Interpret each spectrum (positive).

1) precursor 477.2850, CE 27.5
over 40% | 321.0953; 441.2626 [C27H37O5+ (2 H2O lost)]; 459.2736 [C27H39O6+ (H2O lost)]; 477.2838 [precursor]
10 to 40% | 81.0706 [C6H9+]; 95.0861 [C7H11+]; 119.0858 [C9H11+]; 131.0856 [C10H11+]; 143.0855 [C11H11+]; 145.1013 [C11H13+]; 157.1014 [C12H13+]; 320.0930; 337.1264; 367.2261 [C24H31O3+ (C3H10O4 lost)]
Best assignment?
Composition C27H41O7+; not identified further. Confidence 0.91.

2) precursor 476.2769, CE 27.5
over 40% | 304.2635 [C20H34NO+ (C3H9O6P lost)]
10 to 40% | 336.1226
up to 10% | 55.0550; 67.0551 [C5H7+]; 69.0708; 79.0550; 81.0706 [C6H9+]; 93.0704; 95.0862 [C7H11+]; 98.0604 [C5H8NO+]; 107.0860; 109.1016; 321.0980
What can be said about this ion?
Tentatively GP-NAE 18:3, CCC=CCC=CCC=CCCCCCCCC(=O)NCCOP(=O)(O)OCC(O)CO or a related isomer (C23H42NO7P, [M+H]+). Likely class: Glycerophospholipids. Confidence 0.70.
Chance of each structure for C23H42NO7P [M+H]+: GP-NAE 18:3, CCC=CCC=CCC=CCCCCCCCC(=O)NCCOP(=O)(O)OCC(O)CO (0.70) | something else (0.30)

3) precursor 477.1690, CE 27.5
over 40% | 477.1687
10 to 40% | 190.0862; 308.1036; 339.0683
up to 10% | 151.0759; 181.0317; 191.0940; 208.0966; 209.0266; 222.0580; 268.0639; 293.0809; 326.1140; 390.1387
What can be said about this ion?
Likely calcium adduct ion: CaC17H33N4O7S+. Confidence 0.57.

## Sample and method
Species named by the depositors: Coptis chinensis
Mass spectrometer: Q Exactive
Dataset: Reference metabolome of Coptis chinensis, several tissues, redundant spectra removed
